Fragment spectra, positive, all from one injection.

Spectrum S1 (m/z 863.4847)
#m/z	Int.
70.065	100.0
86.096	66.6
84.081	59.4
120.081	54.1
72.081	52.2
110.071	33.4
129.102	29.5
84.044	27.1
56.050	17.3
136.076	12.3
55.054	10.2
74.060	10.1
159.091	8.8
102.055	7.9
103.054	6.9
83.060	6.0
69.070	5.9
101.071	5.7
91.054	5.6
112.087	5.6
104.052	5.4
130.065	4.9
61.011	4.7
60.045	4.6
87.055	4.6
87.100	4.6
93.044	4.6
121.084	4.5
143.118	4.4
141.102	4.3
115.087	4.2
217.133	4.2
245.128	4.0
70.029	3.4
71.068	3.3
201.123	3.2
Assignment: By mass alone: 159.091 C10H11N2+, 112.087 C5H10N3+, 110.071 C5H8N3+, 103.054 C8H7+, 102.055 C4H8NO2+, 101.071 C4H9N2O+, 91.054 C7H7+, 86.096 C5H12N+, 84.081 C5H10N+, 84.044 C4H6NO+, 83.060 C4H7N2+, 74.060 C3H8NO+, 72.081 C4H10N+, 70.065 C4H8N+, 69.070 C5H9+, 56.050 C3H6N+, 55.054 C4H7+. Elutes at 5.2 min.

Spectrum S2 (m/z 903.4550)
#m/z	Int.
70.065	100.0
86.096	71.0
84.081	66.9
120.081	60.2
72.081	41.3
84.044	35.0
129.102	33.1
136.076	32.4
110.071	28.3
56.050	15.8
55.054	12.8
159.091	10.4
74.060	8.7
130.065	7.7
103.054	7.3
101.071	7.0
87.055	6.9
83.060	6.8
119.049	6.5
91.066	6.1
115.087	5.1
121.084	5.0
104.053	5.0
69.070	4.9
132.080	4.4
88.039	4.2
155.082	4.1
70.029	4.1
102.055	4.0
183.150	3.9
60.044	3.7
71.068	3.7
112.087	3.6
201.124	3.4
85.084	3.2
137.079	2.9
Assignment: By mass alone: 159.091 C10H11N2+, 130.065 C9H8N+, 115.087 C5H11N2O+, 110.071 C5H8N3+, 103.054 C8H7+, 101.071 C4H9N2O+, 87.055 C3H7N2O+, 86.096 C5H12N+, 84.081 C5H10N+, 84.044 C4H6NO+, 83.060 C4H7N2+, 74.060 C3H8NO+, 72.081 C4H10N+, 70.065 C4H8N+, 56.050 C3H6N+, 55.054 C4H7+. Elutes at 5.2 min.

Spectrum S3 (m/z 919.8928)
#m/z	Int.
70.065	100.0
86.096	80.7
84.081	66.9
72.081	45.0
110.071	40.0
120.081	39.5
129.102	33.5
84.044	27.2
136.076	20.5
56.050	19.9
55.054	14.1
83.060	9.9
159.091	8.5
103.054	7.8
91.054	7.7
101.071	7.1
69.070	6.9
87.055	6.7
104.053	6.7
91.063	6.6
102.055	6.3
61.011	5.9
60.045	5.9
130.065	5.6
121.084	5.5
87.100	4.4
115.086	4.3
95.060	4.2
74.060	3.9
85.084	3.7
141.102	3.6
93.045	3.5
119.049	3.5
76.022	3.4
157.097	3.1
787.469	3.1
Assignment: By mass alone: 159.091 C10H11N2+, 130.065 C9H8N+, 110.071 C5H8N3+, 103.054 C8H7+, 102.055 C4H8NO2+, 101.071 C4H9N2O+, 91.054 C7H7+, 87.055 C3H7N2O+, 86.096 C5H12N+, 84.081 C5H10N+, 84.044 C4H6NO+, 83.060 C4H7N2+, 72.081 C4H10N+, 70.065 C4H8N+, 69.070 C5H9+, 60.045 C2H6NO+, 56.050 C3H6N+, 55.054 C4H7+. Elutes at 5.2 min.

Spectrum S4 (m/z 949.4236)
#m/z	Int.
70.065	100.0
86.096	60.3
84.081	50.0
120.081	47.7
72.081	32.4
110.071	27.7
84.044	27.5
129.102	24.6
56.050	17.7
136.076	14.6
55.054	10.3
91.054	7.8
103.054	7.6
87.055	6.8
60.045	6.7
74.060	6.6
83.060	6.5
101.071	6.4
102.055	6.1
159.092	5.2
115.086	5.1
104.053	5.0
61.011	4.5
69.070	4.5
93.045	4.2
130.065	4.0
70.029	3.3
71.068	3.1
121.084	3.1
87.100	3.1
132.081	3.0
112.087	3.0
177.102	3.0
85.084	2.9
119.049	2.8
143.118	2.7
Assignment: By mass alone: 159.092 C10H11N2+, 115.086 C5H11N2O+, 110.071 C5H8N3+, 103.054 C8H7+, 102.055 C4H8NO2+, 101.071 C4H9N2O+, 91.054 C7H7+, 87.055 C3H7N2O+, 86.096 C5H12N+, 84.081 C5H10N+, 84.044 C4H6NO+, 83.060 C4H7N2+, 74.060 C3H8NO+, 72.081 C4H10N+, 70.065 C4H8N+, 60.045 C2H6NO+, 56.050 C3H6N+, 55.054 C4H7+. Elutes at 5.2 min.

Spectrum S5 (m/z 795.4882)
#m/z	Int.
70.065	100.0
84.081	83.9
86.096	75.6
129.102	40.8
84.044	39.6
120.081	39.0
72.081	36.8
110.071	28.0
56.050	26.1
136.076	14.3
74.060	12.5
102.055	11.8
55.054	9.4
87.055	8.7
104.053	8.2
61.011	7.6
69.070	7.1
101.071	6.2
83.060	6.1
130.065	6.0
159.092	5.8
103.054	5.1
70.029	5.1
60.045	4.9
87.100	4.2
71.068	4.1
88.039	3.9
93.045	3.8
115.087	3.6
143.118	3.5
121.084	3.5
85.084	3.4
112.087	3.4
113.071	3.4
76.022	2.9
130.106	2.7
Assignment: By mass alone: 159.092 C10H11N2+, 130.065 C9H8N+, 110.071 C5H8N3+, 103.054 C8H7+, 102.055 C4H8NO2+, 101.071 C4H9N2O+, 87.055 C3H7N2O+, 86.096 C5H12N+, 84.081 C5H10N+, 84.044 C4H6NO+, 83.060 C4H7N2+, 74.060 C3H8NO+, 72.081 C4H10N+, 70.065 C4H8N+, 70.029 C3H4NO+, 69.070 C5H9+, 56.050 C3H6N+, 55.054 C4H7+. Elutes at 5.2 min.

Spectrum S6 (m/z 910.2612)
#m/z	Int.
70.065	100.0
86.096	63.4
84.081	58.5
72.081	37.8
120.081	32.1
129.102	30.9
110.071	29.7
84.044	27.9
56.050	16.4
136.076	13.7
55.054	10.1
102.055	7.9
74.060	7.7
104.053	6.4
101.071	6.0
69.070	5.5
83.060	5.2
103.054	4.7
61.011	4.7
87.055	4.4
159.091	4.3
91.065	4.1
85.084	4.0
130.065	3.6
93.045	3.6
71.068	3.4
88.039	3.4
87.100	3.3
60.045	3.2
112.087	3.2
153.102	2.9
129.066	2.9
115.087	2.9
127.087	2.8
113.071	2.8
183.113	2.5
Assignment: By mass alone: 110.071 C5H8N3+, 102.055 C4H8NO2+, 101.071 C4H9N2O+, 86.096 C5H12N+, 84.081 C5H10N+, 84.044 C4H6NO+, 83.060 C4H7N2+, 74.060 C3H8NO+, 72.081 C4H10N+, 70.065 C4H8N+, 69.070 C5H9+, 56.050 C3H6N+, 55.054 C4H7+. Elutes at 5.2 min.

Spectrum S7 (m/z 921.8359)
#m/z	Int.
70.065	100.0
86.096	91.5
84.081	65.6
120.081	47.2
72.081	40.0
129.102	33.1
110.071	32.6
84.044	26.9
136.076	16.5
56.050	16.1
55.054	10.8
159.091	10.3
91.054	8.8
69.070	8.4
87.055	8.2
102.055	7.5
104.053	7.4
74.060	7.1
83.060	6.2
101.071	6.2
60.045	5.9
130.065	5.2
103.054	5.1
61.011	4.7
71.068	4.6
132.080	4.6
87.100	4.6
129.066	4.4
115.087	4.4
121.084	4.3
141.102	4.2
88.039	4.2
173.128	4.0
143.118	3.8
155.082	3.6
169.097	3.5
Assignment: By mass alone: 159.091 C10H11N2+, 130.065 C9H8N+, 110.071 C5H8N3+, 103.054 C8H7+, 102.055 C4H8NO2+, 101.071 C4H9N2O+, 91.054 C7H7+, 87.055 C3H7N2O+, 86.096 C5H12N+, 84.081 C5H10N+, 84.044 C4H6NO+, 83.060 C4H7N2+, 74.060 C3H8NO+, 72.081 C4H10N+, 70.065 C4H8N+, 69.070 C5H9+, 60.045 C2H6NO+, 56.050 C3H6N+, 55.054 C4H7+. Elutes at 5.2 min.

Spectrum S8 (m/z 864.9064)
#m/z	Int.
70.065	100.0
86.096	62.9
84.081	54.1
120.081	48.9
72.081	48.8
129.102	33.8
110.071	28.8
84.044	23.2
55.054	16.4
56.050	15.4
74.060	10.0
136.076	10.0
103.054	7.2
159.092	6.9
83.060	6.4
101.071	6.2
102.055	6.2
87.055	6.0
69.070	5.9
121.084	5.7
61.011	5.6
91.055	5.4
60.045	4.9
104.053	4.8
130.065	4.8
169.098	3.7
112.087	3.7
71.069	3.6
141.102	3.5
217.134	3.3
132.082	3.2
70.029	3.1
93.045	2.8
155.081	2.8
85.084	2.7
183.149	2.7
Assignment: By mass alone: 159.092 C10H11N2+, 110.071 C5H8N3+, 103.054 C8H7+, 102.055 C4H8NO2+, 101.071 C4H9N2O+, 91.055 C7H7+, 87.055 C3H7N2O+, 86.096 C5H12N+, 84.081 C5H10N+, 84.044 C4H6NO+, 83.060 C4H7N2+, 74.060 C3H8NO+, 72.081 C4H10N+, 70.065 C4H8N+, 69.070 C5H9+, 56.050 C3H6N+, 55.054 C4H7+. Elutes at 5.2 min.

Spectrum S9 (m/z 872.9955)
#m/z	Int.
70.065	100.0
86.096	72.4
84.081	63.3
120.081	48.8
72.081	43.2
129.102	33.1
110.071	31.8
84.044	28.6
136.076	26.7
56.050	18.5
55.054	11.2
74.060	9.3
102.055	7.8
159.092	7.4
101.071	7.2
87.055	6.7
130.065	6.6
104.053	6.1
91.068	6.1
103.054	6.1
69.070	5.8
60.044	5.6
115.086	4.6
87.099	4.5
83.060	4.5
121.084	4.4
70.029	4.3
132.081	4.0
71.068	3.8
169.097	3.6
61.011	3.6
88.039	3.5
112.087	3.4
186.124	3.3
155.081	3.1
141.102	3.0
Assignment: By mass alone: 159.092 C10H11N2+, 130.065 C9H8N+, 110.071 C5H8N3+, 103.054 C8H7+, 102.055 C4H8NO2+, 101.071 C4H9N2O+, 87.055 C3H7N2O+, 86.096 C5H12N+, 84.081 C5H10N+, 84.044 C4H6NO+, 74.060 C3H8NO+, 72.081 C4H10N+, 70.065 C4H8N+, 69.070 C5H9+, 60.044 C2H6NO+, 56.050 C3H6N+, 55.054 C4H7+. Elutes at 5.3 min.

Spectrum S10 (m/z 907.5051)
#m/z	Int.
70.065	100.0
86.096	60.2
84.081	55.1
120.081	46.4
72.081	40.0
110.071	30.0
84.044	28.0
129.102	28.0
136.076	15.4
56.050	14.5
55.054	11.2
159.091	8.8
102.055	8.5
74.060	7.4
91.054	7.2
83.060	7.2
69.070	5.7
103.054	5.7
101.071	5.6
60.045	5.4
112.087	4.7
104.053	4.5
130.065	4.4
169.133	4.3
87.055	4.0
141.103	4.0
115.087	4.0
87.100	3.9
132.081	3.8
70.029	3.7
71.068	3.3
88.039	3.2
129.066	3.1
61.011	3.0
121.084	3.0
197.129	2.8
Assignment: By mass alone: 159.091 C10H11N2+, 110.071 C5H8N3+, 103.054 C8H7+, 102.055 C4H8NO2+, 101.071 C4H9N2O+, 91.054 C7H7+, 86.096 C5H12N+, 84.081 C5H10N+, 84.044 C4H6NO+, 83.060 C4H7N2+, 74.060 C3H8NO+, 72.081 C4H10N+, 70.065 C4H8N+, 69.070 C5H9+, 60.045 C2H6NO+, 56.050 C3H6N+, 55.054 C4H7+. Elutes at 5.3 min.

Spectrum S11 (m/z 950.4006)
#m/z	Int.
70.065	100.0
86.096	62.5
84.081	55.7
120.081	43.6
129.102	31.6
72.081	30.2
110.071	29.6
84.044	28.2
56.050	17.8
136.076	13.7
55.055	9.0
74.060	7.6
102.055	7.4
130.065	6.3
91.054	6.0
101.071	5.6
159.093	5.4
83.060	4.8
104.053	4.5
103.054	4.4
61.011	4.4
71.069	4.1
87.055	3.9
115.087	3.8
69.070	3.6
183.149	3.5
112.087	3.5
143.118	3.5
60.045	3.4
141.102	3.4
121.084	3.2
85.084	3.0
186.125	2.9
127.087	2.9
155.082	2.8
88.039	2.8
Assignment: By mass alone: 130.065 C9H8N+, 110.071 C5H8N3+, 102.055 C4H8NO2+, 101.071 C4H9N2O+, 91.054 C7H7+, 86.096 C5H12N+, 84.081 C5H10N+, 84.044 C4H6NO+, 74.060 C3H8NO+, 72.081 C4H10N+, 70.065 C4H8N+, 56.050 C3H6N+, 55.055 C4H7+. Elutes at 5.3 min.

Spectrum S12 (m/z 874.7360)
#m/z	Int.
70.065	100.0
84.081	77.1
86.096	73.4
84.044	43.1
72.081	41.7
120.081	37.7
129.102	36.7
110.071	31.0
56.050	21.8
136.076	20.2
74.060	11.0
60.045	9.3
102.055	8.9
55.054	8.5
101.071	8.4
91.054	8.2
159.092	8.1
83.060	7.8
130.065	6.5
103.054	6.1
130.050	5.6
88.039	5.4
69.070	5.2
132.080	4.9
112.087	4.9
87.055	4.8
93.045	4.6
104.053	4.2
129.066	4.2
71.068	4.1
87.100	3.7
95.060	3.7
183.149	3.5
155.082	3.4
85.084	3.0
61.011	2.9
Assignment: By mass alone: 159.092 C10H11N2+, 130.065 C9H8N+, 130.050 C5H8NO3+, 110.071 C5H8N3+, 103.054 C8H7+, 102.055 C4H8NO2+, 101.071 C4H9N2O+, 91.054 C7H7+, 88.039 C3H6NO2+, 86.096 C5H12N+, 84.081 C5H10N+, 84.044 C4H6NO+, 83.060 C4H7N2+, 74.060 C3H8NO+, 72.081 C4H10N+, 70.065 C4H8N+, 69.070 C5H9+, 60.045 C2H6NO+, 56.050 C3H6N+, 55.054 C4H7+. Elutes at 5.3 min.

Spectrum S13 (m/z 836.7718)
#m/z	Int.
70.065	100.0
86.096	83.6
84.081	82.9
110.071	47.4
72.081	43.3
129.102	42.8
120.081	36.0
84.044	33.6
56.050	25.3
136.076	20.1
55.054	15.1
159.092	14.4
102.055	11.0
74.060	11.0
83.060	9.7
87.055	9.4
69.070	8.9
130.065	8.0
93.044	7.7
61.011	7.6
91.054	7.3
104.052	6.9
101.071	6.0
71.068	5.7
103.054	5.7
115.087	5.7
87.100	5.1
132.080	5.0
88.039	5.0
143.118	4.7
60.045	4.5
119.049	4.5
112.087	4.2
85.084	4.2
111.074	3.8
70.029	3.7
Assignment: By mass alone: 159.092 C10H11N2+, 130.065 C9H8N+, 115.087 C5H11N2O+, 110.071 C5H8N3+, 103.054 C8H7+, 102.055 C4H8NO2+, 101.071 C4H9N2O+, 93.044 C5H5N2+, 91.054 C7H7+, 87.055 C3H7N2O+, 86.096 C5H12N+, 84.081 C5H10N+, 84.044 C4H6NO+, 83.060 C4H7N2+, 74.060 C3H8NO+, 72.081 C4H10N+, 70.065 C4H8N+, 69.070 C5H9+, 56.050 C3H6N+, 55.054 C4H7+. Elutes at 5.3 min.

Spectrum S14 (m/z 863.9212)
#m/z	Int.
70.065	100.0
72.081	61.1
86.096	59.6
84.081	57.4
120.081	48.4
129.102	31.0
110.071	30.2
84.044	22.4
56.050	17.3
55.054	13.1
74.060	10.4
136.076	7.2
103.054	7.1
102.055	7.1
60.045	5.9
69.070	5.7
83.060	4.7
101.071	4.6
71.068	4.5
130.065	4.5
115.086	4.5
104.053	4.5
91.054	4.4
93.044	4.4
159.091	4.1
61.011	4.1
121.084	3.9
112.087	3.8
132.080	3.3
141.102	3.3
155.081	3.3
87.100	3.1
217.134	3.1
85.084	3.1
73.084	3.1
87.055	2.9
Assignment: By mass alone: 110.071 C5H8N3+, 103.054 C8H7+, 102.055 C4H8NO2+, 86.096 C5H12N+, 84.081 C5H10N+, 84.044 C4H6NO+, 74.060 C3H8NO+, 72.081 C4H10N+, 70.065 C4H8N+, 69.070 C5H9+, 60.045 C2H6NO+, 56.050 C3H6N+, 55.054 C4H7+. Elutes at 5.3 min.

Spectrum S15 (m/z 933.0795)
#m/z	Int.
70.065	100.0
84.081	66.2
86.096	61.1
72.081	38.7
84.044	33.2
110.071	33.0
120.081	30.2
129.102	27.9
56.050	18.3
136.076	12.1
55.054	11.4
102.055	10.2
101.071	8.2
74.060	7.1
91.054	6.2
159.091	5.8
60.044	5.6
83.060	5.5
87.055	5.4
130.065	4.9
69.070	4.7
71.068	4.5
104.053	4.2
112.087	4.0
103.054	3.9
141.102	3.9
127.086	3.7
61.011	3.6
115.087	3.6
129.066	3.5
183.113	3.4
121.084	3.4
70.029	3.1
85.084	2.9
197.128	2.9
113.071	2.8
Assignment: By mass alone: 159.091 C10H11N2+, 110.071 C5H8N3+, 102.055 C4H8NO2+, 101.071 C4H9N2O+, 91.054 C7H7+, 87.055 C3H7N2O+, 86.096 C5H12N+, 84.081 C5H10N+, 84.044 C4H6NO+, 83.060 C4H7N2+, 74.060 C3H8NO+, 72.081 C4H10N+, 70.065 C4H8N+, 60.044 C2H6NO+, 56.050 C3H6N+, 55.054 C4H7+. Elutes at 5.3 min.

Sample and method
Organism: Mus musculus
Acquired on: Q Exactive
Material: liver
Extract: 70% methanol
Study: BAAT knockout mouse metabolome
